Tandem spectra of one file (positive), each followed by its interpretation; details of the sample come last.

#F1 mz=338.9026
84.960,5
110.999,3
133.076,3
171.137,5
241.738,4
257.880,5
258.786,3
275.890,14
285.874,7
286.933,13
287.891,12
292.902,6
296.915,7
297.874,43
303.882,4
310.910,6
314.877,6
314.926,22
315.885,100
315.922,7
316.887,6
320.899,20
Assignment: Reads as inorganic or metal-containing ion. It comes off at 0.2 min.

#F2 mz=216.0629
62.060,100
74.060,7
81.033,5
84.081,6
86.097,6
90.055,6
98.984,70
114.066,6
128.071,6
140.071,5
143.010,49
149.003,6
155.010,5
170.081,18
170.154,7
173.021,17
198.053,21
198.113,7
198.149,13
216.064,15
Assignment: Likely glycerol-3-phosphoethanolamine, NCCOP(=O)(O)OCC(O)CO (C5H14NO6P, [M+H]+). Class: Glycerophospholipids. It comes off at 0.2 min.
Candidates for C5H14NO6P [M+H]+, with the chance of each: glycerol-3-phosphoethanolamine, NCCOP(=O)(O)OCC(O)CO: 0.79 | something else: 0.21
Peak formulas, by exact mass: 216.064: precursor | 198.053: C5H13NO5P+ | 173.021: C3H10O6P+ | 155.010: C3H8O5P+ | 143.010: C2H8O5P+ | 98.984: H4O4P+ | 90.055: C3H8NO2+ | 86.097: C5H12N+ | 84.081: C5H10N+ | 81.033: C5H5O+ | 74.060: C3H8NO+ | 62.060: C2H8NO+

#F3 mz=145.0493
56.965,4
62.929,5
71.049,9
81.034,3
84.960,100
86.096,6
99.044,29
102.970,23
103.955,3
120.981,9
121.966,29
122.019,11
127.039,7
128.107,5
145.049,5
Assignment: Ion formula probably C6H9O4+. Much of the strong signal is not assigned to this ion. It comes off at 0.1 min.

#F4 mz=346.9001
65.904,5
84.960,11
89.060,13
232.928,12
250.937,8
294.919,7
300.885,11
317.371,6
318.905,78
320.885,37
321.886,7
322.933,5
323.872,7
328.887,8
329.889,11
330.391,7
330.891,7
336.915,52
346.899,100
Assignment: Reads as inorganic or metal-containing ion. It comes off at 0.2 min.

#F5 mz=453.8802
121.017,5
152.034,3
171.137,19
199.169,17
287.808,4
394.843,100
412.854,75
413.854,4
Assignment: Reads as inorganic or metal-containing ion. It comes off at 0.2 min.

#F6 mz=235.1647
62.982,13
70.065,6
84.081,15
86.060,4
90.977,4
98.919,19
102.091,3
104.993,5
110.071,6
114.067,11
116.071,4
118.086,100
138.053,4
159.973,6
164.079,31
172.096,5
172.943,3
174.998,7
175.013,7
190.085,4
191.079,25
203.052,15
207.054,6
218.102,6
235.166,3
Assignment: Ion formula probably C10H23N2O4+. It comes off at 0.3 min.
Peak formulas, by exact mass: 235.166: precursor | 172.096: C8H14NO3+ | 118.086: C5H12NO2+ | 116.071: C5H10NO2+ | 84.081: C5H10N+ | 70.065: C4H8N+

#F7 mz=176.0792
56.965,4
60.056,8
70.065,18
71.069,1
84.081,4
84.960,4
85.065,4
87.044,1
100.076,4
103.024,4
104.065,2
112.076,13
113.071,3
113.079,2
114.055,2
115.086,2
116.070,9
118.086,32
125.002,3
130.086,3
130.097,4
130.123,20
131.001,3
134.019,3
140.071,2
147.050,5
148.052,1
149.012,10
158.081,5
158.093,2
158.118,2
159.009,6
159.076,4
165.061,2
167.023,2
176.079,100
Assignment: Ion formula C7H11N3NaO+; adduct and structure open. Another ion of the same compound would help confirm this. It comes off at 0.3 min.

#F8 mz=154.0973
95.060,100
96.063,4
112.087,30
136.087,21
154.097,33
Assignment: Likely N-Acetylhistamine, CC(=O)NCCc1c[nH]cn1 (C7H11N3O, [M+H]+). It comes off at 0.3 min.
Candidates for C7H11N3O [M+H]+, with the chance of each: N-Acetylhistamine, CC(=O)NCCc1c[nH]cn1: 0.88 | something else: 0.12
Peak formulas, by exact mass: 154.097: precursor | 136.087: C7H10N3+ | 112.087: C5H10N3+ | 95.060: C5H7N2+ (*CCc1c[nH]cn1)

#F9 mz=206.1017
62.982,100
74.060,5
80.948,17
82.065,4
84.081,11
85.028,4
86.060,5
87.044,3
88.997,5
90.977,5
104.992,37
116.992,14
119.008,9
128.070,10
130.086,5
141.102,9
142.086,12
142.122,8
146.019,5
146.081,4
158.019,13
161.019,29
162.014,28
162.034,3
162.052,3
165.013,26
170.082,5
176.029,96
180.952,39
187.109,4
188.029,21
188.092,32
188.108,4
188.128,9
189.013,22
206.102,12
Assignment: Ion formula C8H16NO5+; adduct and structure open. This scan alone may not settle the call. Much of the strong signal is not assigned to this ion. It comes off at 0.3 min.

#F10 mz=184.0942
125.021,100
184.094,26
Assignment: Ion formula probably C7H15NNaO3+. It comes off at 0.3 min.
Peak formulas, by exact mass: 184.094: precursor | 125.021: C4H6NaO3+

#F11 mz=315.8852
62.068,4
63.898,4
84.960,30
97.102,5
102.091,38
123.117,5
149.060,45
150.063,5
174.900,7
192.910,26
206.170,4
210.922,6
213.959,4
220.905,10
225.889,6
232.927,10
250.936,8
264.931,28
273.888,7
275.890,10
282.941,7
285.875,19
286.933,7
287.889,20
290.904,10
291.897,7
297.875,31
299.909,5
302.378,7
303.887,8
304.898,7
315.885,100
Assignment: Reads as inorganic or metal-containing ion. It comes off at 0.2 min.

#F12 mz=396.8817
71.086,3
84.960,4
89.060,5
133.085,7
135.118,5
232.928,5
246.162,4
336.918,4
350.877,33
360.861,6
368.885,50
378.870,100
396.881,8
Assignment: Reads as inorganic or metal-containing ion. It comes off at 0.2 min.

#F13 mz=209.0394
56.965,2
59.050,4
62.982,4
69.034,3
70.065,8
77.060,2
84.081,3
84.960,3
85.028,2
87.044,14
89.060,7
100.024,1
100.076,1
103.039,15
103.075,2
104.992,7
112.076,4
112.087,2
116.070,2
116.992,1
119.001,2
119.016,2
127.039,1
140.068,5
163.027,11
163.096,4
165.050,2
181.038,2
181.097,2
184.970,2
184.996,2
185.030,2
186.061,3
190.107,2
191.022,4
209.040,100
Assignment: Losses from the precursor: CO2 to 165.050, C6H10O4 to 62.982. By mass alone: 69.034 C4H5O+. Formula: undetermined. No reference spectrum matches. It comes off at 0.3 min.

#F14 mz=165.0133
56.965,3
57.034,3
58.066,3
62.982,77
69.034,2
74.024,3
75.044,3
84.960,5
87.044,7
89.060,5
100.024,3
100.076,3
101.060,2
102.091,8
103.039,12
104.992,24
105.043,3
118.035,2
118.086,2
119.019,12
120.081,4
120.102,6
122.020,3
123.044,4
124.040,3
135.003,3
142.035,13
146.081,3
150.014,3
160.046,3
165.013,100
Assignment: Losses from the precursor: C2H4O2 to 104.992. Formula: undetermined. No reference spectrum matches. It comes off at 0.3 min.

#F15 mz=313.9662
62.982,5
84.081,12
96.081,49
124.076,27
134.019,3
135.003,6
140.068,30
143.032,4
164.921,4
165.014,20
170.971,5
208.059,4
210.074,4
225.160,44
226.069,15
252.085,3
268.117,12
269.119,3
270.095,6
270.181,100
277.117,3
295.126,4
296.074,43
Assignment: By mass alone: 96.081 C6H10N+, 84.081 C5H10N+. Formula: undetermined. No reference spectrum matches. It comes off at 0.3 min.

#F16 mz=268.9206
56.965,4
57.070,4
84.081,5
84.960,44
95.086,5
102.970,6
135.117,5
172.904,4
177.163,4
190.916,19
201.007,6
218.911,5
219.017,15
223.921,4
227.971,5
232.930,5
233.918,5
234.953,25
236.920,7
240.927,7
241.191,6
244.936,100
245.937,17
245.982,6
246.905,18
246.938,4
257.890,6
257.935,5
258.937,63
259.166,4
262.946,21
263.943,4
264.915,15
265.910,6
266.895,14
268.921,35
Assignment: Reads as inorganic or metal-containing ion. It comes off at 0.2 min.

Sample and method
Organism: Homo sapiens
Instrument: Q Exactive
Study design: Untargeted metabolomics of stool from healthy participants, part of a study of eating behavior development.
Extract: ethanol-water (9:1)
Clinical group: healthy
Material: stool
Method: C18 RP-UHPLC, Q Exactive, positive mode
Project: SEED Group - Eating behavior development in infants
Tags: Metabolomics
Accession: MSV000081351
